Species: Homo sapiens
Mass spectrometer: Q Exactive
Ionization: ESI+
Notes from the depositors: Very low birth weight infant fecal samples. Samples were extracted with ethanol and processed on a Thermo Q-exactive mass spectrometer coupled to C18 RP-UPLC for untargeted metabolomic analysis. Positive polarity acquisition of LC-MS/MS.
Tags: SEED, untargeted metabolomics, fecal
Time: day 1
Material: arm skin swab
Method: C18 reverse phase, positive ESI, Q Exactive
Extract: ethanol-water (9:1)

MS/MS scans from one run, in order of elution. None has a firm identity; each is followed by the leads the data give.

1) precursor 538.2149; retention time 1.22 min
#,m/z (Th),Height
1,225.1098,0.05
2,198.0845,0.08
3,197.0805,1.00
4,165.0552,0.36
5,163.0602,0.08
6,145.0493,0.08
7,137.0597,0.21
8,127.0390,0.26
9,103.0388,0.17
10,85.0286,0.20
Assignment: C22H36NO14+; most likely C22H32O14 as [M+NH4]+. No structure assigned. This scan alone may not settle the call. Confidence 0.88.
Assigned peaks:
197.0805 C10H13O4+
165.0552 C9H9O3+
163.0602 C6H11O5+
145.0493 C6H9O4+
137.0597 C8H9O2+
127.0390 C6H7O3+
103.0388 C4H7O3+
85.0286 C4H5O2+

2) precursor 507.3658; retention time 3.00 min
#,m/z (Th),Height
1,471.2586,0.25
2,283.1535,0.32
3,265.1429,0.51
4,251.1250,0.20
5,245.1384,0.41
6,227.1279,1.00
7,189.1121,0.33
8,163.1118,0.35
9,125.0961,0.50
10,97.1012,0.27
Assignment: C30H51O6+; most likely C30H50O6 as [M+H]+. No structure assigned. This scan alone may not settle the call. Confidence 0.70.
Assigned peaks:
283.1535 C15H23O5+
265.1429 C15H21O4+
245.1384 C12H21O5+
227.1279 C12H19O4+
189.1121 C9H17O4+
163.1118 C11H15O+
125.0961 C8H13O+
97.1012 C7H13+

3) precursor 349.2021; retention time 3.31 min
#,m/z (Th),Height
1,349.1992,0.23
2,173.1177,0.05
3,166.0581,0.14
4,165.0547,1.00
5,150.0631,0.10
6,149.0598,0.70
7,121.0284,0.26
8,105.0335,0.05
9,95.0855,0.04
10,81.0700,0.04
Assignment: Best ion formula, uncertain: C20H29O5+. This scan alone may not settle the call. Confidence 0.75.
Assigned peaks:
349.1992 C20H29O5+ (precursor)
173.1177 C9H17O3+ loss of C11H12O2
165.0547 C9H9O3+ loss of C11H20O2
149.0598 C9H9O2+
121.0284 C7H5O2+
105.0335 C7H5O+
81.0700 C6H9+

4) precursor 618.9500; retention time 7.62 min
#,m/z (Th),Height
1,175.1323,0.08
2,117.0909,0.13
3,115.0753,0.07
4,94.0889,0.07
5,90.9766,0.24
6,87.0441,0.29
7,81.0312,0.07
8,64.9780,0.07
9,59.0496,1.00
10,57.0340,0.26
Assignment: Low-mass fragments fit 87.0441 C4H7O2+, 59.0496 C3H7O+, 57.0340 C3H5O+. No confident formula. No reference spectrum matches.
